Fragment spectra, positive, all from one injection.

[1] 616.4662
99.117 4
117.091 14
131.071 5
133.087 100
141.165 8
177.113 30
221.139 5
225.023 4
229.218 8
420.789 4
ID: [M+NH4]+ of C30H62O11; a weak lead is CCCCCCCCCCOCCOCCOCCOCCOCCOCCOCCOCCOCCOCCO or something close to it. Likely class: Organooxygen compounds. Eluted at 5.9 min.
Chance of each structure for C30H62O11 [M+NH4]+: 0.58 CCCCCCCCCCOCCOCCOCCOCCOCCOCCOCCOCCOCCOCCO; 0.42 not listed
Peak formulas, by exact mass: 229.218 C14H29O2+; 221.139 C10H21O5+; 177.113 C8H17O4+; 141.165 C10H21+; 133.087 C6H13O3+; 131.071 C6H11O3+; 117.091 C6H13O2+; 99.117 C7H15+

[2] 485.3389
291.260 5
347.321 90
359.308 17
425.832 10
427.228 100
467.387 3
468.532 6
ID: Tentative composition C29H45N2O4+. This scan alone may not settle the call. Eluted at 5.9 min.
Peak formulas, by exact mass: 359.308 C23H39N2O+ loss of C6H6O3; 347.321 C23H41NO+•

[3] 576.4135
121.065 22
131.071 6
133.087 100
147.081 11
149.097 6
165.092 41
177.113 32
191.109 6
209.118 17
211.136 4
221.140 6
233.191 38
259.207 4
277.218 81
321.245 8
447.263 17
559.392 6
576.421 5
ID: [M+NH4]+ of C30H54O9; best candidate, uncertain: Anapoe-X-114, CC(C)(C)CC(C)(C)c1ccc(OCCOCCOCCOCCOCCOCCOCCOCCO)cc1. Likely class: Benzene and substituted derivatives. Eluted at 5.9 min.
Chance of each structure for C30H54O9 [M+NH4]+: 0.61 Anapoe-X-114, CC(C)(C)CC(C)(C)c1ccc(OCCOCCOCCOCCOCCOCCOCCOCCO)cc1; 0.39 not listed
Peak formulas, by exact mass: 277.218 C18H29O2+; 259.207 C18H27O+; 233.191 C16H25O+; 221.140 C10H21O5+; 209.118 C12H17O3+; 177.113 C8H17O4+; 165.092 C10H13O2+; 149.097 C10H13O+; 147.081 C10H11O+; 133.087 C6H13O3+; 131.071 C6H11O3+; 121.065 C8H9O+

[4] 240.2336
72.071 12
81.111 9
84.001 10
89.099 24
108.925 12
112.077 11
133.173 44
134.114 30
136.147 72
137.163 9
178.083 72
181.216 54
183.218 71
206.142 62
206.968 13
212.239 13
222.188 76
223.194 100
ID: Tentative composition C15H30NO+. This scan alone may not settle the call. Much of the strong signal is not assigned to this ion. Eluted at 6.0 min.

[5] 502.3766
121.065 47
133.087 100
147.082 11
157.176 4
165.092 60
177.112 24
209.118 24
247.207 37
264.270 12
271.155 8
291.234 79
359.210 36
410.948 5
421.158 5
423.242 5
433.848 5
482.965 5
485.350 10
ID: [M+NH4]+ of C27H48O7; a weak lead is CCCCCCCCCc1ccc(OCCOCCOCCOCCOCCOCCO)cc1 or something close to it. Likely class: Benzene and substituted derivatives. Eluted at 6.0 min.
Chance of each structure for C27H48O7 [M+NH4]+: 0.37 CCCCCCCCCc1ccc(OCCOCCOCCOCCOCCOCCO)cc1; 0.29 CCCCCCC(C)(C)c1ccc(OCCOCCOCCOCCOCCOCCO)cc1; 0.04 CCC(C)CCC(CC)c1ccc(OCCOCCOCCOCCOCCOCCO)cc1; 0.30 not listed
Peak formulas, by exact mass: 485.350 C27H49O7+ loss of NH3; 271.155 C14H23O5+; 264.270 C18H34N+; 247.207 C17H27O+; 209.118 C12H17O3+; 165.092 C10H13O2+; 147.082 C10H11O+; 121.065 C8H9O+

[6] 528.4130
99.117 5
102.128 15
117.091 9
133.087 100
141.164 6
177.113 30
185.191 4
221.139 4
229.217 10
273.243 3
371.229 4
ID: [M+NH4]+ of C26H54O9; a weak lead is CCCCCCCCCCOCCOCCOCCOCCOCCOCCOCCOCCO or something close to it. Likely class: Organooxygen compounds. Eluted at 6.0 min.
Chance of each structure for C26H54O9 [M+NH4]+: 0.53 CCCCCCCCCCOCCOCCOCCOCCOCCOCCOCCOCCO; 0.04 CC(C)CCCCCCCOCCOCCOCCOCCOCCOCCOCCOCCO; 0.43 not listed
Peak formulas, by exact mass: 371.229 C16H35O9+ loss of C10H23N; 229.217 C14H29O2+; 185.191 C12H25O+; 177.113 C8H17O4+; 141.164 C10H21+; 133.087 C6H13O3+; 117.091 C6H13O2+; 99.117 C7H15+

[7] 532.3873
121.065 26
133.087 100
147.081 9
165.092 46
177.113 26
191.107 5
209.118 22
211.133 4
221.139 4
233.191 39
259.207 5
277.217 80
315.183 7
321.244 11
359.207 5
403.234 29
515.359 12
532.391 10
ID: [M+NH4]+ of C28H50O8, probably CC(C)(C)CC(C)(C)c1ccc(OCCOCCOCCOCCOCCOCCOCCO)cc1. Likely class: Benzene and substituted derivatives. Eluted at 6.1 min.
Chance of each structure for C28H50O8 [M+NH4]+: 0.74 CC(C)(C)CC(C)(C)c1ccc(OCCOCCOCCOCCOCCOCCOCCO)cc1; 0.26 not listed
Peak formulas, by exact mass: 532.391 precursor; 515.359 C28H51O8+ loss of NH3; 403.234 C20H35O8+ loss of C8H19N; 315.183 C16H27O6+; 277.217 C18H29O2+; 259.207 C18H27O+; 233.191 C16H25O+; 209.118 C12H17O3+; 191.107 C12H15O2+; 165.092 C10H13O2+; 147.081 C10H11O+; 121.065 C8H9O+

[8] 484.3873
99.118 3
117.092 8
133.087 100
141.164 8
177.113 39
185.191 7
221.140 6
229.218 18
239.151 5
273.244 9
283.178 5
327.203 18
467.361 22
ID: [M+NH4]+ of C24H50O8; a weak lead is CCCCCCCCCCOCCOCCOCCOCCOCCOCCOCCO or something close to it. Likely class: Organooxygen compounds. Eluted at 6.1 min.
Chance of each structure for C24H50O8 [M+NH4]+: 0.56 CCCCCCCCCCOCCOCCOCCOCCOCCOCCOCCO; 0.04 CC(C)CCCCCCCOCCOCCOCCOCCOCCOCCOCCO; 0.40 not listed
Peak formulas, by exact mass: 467.361 C24H51O8+ loss of NH3; 327.203 C14H31O8+ loss of C10H23N; 239.151 C10H23O6+; 229.218 C14H29O2+; 221.140 C10H21O5+; 185.191 C12H25O+; 177.113 C8H17O4+; 141.164 C10H21+; 133.087 C6H13O3+; 117.092 C6H13O2+

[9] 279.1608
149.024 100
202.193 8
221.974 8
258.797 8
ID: Tentative composition C16H23O4+. Eluted at 6.1 min.
Chance of each structure for C16H22O4 [M+H]+: 0.27 Dibutyl phthalate, CCCCOC(=O)c1ccccc1C(=O)OCCCC; 0.73 not listed
Peak formulas, by exact mass: 149.024 C8H5O3+ loss of C8H18O

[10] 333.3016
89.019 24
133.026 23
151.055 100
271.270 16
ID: Composition C19H41O4+; not identified further. This scan alone may not settle the call. Eluted at 6.2 min.

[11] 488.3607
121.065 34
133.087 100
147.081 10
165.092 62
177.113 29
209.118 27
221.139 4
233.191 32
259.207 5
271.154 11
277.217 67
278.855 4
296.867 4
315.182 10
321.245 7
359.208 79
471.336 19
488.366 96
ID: [M+NH4]+ of C26H46O7, probably CC(C)(C)CC(C)(C)c1ccc(OCCOCCOCCOCCOCCOCCO)cc1. Likely class: Benzene and substituted derivatives. Eluted at 6.2 min.
Chance of each structure for C26H46O7 [M+NH4]+: 0.73 CC(C)(C)CC(C)(C)c1ccc(OCCOCCOCCOCCOCCOCCO)cc1; 0.27 not listed
Peak formulas, by exact mass: 488.366 precursor; 359.208 C18H31O7+ loss of C8H19N; 315.182 C16H27O6+ loss of C10H23NO; 271.154 C14H23O5+; 259.207 C18H27O+; 233.191 C16H25O+; 209.118 C12H17O3+; 165.092 C10H13O2+; 147.081 C10H11O+; 121.065 C8H9O+

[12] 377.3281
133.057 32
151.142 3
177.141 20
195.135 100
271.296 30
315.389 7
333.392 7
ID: Composition C21H45O5+; not identified further. This scan alone may not settle the call. Much of the strong signal is not assigned to this ion. Eluted at 6.2 min.

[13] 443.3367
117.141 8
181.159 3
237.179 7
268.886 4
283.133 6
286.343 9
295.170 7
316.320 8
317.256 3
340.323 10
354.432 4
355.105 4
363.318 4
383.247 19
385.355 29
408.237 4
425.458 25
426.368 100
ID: Tentative composition C23H48NaO6+. This ion alone may not settle the call. Much of the strong signal is not assigned to this ion. Eluted at 6.3 min.

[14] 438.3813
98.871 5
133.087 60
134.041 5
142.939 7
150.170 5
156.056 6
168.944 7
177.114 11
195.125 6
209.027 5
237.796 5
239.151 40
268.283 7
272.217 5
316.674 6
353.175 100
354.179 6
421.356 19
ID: Losses from the precursor: NH3 to 421.356. Fragments with one fitting formula: 133.087 C6H13O3+. Possible markers: 133.087 (polyethylene glycol unit). No confident formula. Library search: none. Eluted at 6.3 min.

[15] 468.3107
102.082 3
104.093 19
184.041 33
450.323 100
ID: Composition C22H47NO7P+; not identified further. This scan alone may not settle the call. Much of the strong signal is not assigned to this ion. Eluted at 6.3 min.

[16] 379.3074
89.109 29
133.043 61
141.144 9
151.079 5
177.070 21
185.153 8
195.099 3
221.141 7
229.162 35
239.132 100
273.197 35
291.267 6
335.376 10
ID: Composition C20H43O6+; not identified further. This scan alone may not settle the call. Much of the strong signal is not assigned to this ion. Eluted at 6.4 min.

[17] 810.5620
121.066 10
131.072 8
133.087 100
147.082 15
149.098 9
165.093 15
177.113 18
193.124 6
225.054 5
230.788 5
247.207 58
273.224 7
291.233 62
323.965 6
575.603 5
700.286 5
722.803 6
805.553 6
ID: [M+NH4]+ of C41H76O14; a weak lead is CCCCCCCCCc1ccc(OCCOCCOCCOCCOCCOCCOCCOCCOCCOCCOCCOCCOCCO)cc1 or something close to it. Likely class: Phenol ethers. Eluted at 6.4 min.
Chance of each structure for C41H76O14 [M+NH4]+: 0.38 CCCCCCCCCc1ccc(OCCOCCOCCOCCOCCOCCOCCOCCOCCOCCOCCOCCOCCO)cc1; 0.06 CCC(C)CCC(CC)c1ccc(OCCOCCOCCOCCOCCOCCOCCOCCOCCOCCOCCOCCOCCO)cc1; 0.05 CCCCCCC(C)(C)c1ccc(OCCOCCOCCOCCOCCOCCOCCOCCOCCOCCOCCOCCOCCO)cc1; 0.04 CCCCCC(C)(CC)c1ccc(OCCOCCOCCOCCOCCOCCOCCOCCOCCOCCOCCOCCOCCO)cc1; 0.47 not listed
Peak formulas, by exact mass: 291.233 C19H31O2+; 247.207 C17H27O+; 177.113 C8H17O4+; 147.082 C10H11O+; 133.087 C6H13O3+; 131.072 C6H11O3+; 121.066 C8H9O+

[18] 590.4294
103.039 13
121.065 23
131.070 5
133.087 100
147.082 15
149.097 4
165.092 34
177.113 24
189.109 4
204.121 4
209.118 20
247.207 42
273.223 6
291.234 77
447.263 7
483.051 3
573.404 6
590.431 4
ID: [M+NH4]+ of C31H56O9; a weak lead is CCCCCCCCCc1ccc(OCCOCCOCCOCCOCCOCCOCCOCCO)cc1 or something close to it. Eluted at 6.4 min.
Chance of each structure for C31H56O9 [M+NH4]+: 0.29 CCCCCCCCCc1ccc(OCCOCCOCCOCCOCCOCCOCCOCCO)cc1; 0.04 CCC(C)CCC(CC)c1ccc(OCCOCCOCCOCCOCCOCCOCCOCCO)cc1; 0.04 CCCCCCC(C)(C)c1ccc(OCCOCCOCCOCCOCCOCCOCCOCCO)cc1; 0.03 CCCCC(CCCC)c1ccc(OCCOCCOCCOCCOCCOCCOCCOCCO)cc1; 0.60 not listed
Peak formulas, by exact mass: 590.431 precursor; 573.404 C31H57O9+ loss of NH3; 291.234 C19H31O2+; 273.223 C19H29O+; 247.207 C17H27O+; 209.118 C12H17O3+; 165.092 C10H13O2+; 147.082 C10H11O+; 131.070 C6H11O3+; 121.065 C8H9O+; 103.039 C4H7O3+

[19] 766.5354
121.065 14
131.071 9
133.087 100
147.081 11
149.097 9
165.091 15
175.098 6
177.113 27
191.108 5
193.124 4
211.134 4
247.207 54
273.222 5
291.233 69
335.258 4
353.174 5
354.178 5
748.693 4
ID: [M+NH4]+ of C39H72O13; a weak lead is CCCCCCCCCc1ccc(OCCOCCOCCOCCOCCOCCOCCOCCOCCOCCOCCOCCO)cc1 or something close to it. Likely class: Phenol ethers. Eluted at 6.4 min.
Chance of each structure for C39H72O13 [M+NH4]+: 0.36 CCCCCCCCCc1ccc(OCCOCCOCCOCCOCCOCCOCCOCCOCCOCCOCCOCCO)cc1; 0.04 CCC(C)CCC(CC)c1ccc(OCCOCCOCCOCCOCCOCCOCCOCCOCCOCCOCCOCCO)cc1; 0.03 CCCCCCC(C)(C)c1ccc(OCCOCCOCCOCCOCCOCCOCCOCCOCCOCCOCCOCCO)cc1; 0.57 not listed
Peak formulas, by exact mass: 354.178 C14H28NO9+; 291.233 C19H31O2+; 273.222 C19H29O+; 247.207 C17H27O+; 211.134 C12H19O3+; 193.124 C12H17O2+; 191.108 C12H15O2+; 177.113 C8H17O4+; 175.098 C8H15O4+; 165.091 C10H13O2+; 149.097 C10H13O+; 147.081 C10H11O+; 133.087 C6H13O3+; 131.071 C6H11O3+; 121.065 C8H9O+

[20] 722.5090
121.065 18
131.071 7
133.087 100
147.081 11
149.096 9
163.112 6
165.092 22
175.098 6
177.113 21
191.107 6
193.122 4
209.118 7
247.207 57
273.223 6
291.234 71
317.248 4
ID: [M+NH4]+ of C37H68O12; a weak lead is CCCCCCCCCc1ccc(OCCOCCOCCOCCOCCOCCOCCOCCOCCOCCOCCO)cc1 or something close to it. Likely class: Phenol ethers. Eluted at 6.5 min.
Chance of each structure for C37H68O12 [M+NH4]+: 0.39 CCCCCCCCCc1ccc(OCCOCCOCCOCCOCCOCCOCCOCCOCCOCCOCCO)cc1; 0.05 CCCCCCC(C)(C)c1ccc(OCCOCCOCCOCCOCCOCCOCCOCCOCCOCCOCCO)cc1; 0.05 CCC(C)CCC(CC)c1ccc(OCCOCCOCCOCCOCCOCCOCCOCCOCCOCCOCCO)cc1; 0.04 CCCCCC(C)(CC)c1ccc(OCCOCCOCCOCCOCCOCCOCCOCCOCCOCCOCCO)cc1; 0.47 not listed
Peak formulas, by exact mass: 291.234 C19H31O2+; 273.223 C19H29O+; 247.207 C17H27O+; 209.118 C12H17O3+; 191.107 C12H15O2+; 177.113 C8H17O4+; 175.098 C8H15O4+; 165.092 C10H13O2+; 163.112 C11H15O+; 149.096 C10H13O+; 147.081 C10H11O+; 133.087 C6H13O3+; 131.071 C6H11O3+; 121.065 C8H9O+

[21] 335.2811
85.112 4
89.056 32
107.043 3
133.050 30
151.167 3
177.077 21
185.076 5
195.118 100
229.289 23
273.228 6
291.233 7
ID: Composition C18H39O5+; not identified further. This scan alone may not settle the call. Much of the strong signal is not assigned to this ion. Eluted at 6.5 min.

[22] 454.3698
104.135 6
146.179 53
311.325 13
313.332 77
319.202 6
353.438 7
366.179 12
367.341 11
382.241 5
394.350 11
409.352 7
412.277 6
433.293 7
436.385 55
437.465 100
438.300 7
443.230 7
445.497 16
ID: Tentative composition C30H48NO2+. This scan alone may not settle the call. Much of the strong signal is not assigned to this ion. Eluted at 6.5 min.

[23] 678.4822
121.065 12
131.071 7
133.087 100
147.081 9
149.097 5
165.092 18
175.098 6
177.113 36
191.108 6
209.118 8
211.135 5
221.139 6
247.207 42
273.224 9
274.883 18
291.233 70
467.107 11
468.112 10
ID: [M+NH4]+ of C35H64O11; a weak lead is CCCCCCCCCc1ccc(OCCOCCOCCOCCOCCOCCOCCOCCOCCOCCO)cc1 or something close to it. Likely class: Phenol ethers. Eluted at 6.5 min.
Chance of each structure for C35H64O11 [M+NH4]+: 0.34 CCCCCCCCCc1ccc(OCCOCCOCCOCCOCCOCCOCCOCCOCCOCCO)cc1; 0.06 CC(C)CC(C)CC(C)c1ccc(OCCOCCOCCOCCOCCOCCOCCOCCOCCOCCO)cc1; 0.06 CCC(C)CCC(CC)c1ccc(OCCOCCOCCOCCOCCOCCOCCOCCOCCOCCO)cc1; 0.04 CCCCCCC(C)(C)c1ccc(OCCOCCOCCOCCOCCOCCOCCOCCOCCOCCO)cc1; 0.03 CC(C)CCCCCCc1ccc(OCCOCCOCCOCCOCCOCCOCCOCCOCCOCCO)cc1; 0.47 not listed
Peak formulas, by exact mass: 291.233 C19H31O2+; 247.207 C17H27O+; 221.139 C10H21O5+; 211.135 C12H19O3+; 209.118 C12H17O3+; 191.108 C12H15O2+; 177.113 C8H17O4+; 175.098 C8H15O4+; 165.092 C10H13O2+; 149.097 C10H13O+; 147.081 C10H11O+; 133.087 C6H13O3+; 131.071 C6H11O3+; 121.065 C8H9O+

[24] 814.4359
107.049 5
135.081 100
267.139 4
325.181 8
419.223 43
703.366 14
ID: [M+NH4]+ of C51H56O8; best candidate, uncertain: CC(C)(c1ccc(O)cc1)c1ccc(OCC(O)COc2ccc(C(C)(C)c3ccc(OCC(O)COc4ccc(C(C)(C)c5ccc(O)cc5)cc4)cc3)cc2)cc1. Likely class: Benzene and substituted derivatives. Eluted at 6.6 min.
Chance of each structure for C51H56O8 [M+NH4]+: 0.60 CC(C)(c1ccc(O)cc1)c1ccc(OCC(O)COc2ccc(C(C)(C)c3ccc(OCC(O)COc4ccc(C(C)(C)c5ccc(O)cc5)cc4)cc3)cc2)cc1; 0.40 not listed
Peak formulas, by exact mass: 703.366 C45H51O7+ loss of C6H9NO; 419.223 C27H31O4+; 325.181 C21H25O3+; 135.081 C9H11O+; 107.049 C7H7O+

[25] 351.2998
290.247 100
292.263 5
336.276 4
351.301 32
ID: Tentative composition C19H40N2NaO2+. Likely class: Fatty Acyls. Eluted at 6.6 min.
Chance of each structure for C19H40N2O2 [M+Na]+: 0.30 N,N-dimethyl-3-(tetradecanoylamino)propan-1-amine oxide, CCCCCCCCCCCCCC(=O)NCCC[N+](C)(C)[O-]; 0.70 not listed
Peak formulas, by exact mass: 351.301 precursor; 292.263 C17H35NNaO+ loss of C2H5NO; 290.247 C17H33NNaO+ loss of C2H7NO

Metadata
Sample origin: Homo sapiens
Acquired on: LTQ Orbitrap Velos
Study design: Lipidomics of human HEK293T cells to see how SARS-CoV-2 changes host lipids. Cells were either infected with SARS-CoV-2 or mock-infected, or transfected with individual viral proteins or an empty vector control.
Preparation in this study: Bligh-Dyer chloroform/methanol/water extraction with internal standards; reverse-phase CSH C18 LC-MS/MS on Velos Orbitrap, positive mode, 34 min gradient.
Strain: HEK293T
Material: cells
Time: 48 h
Treatment: viral protein orf10 plasmid
Data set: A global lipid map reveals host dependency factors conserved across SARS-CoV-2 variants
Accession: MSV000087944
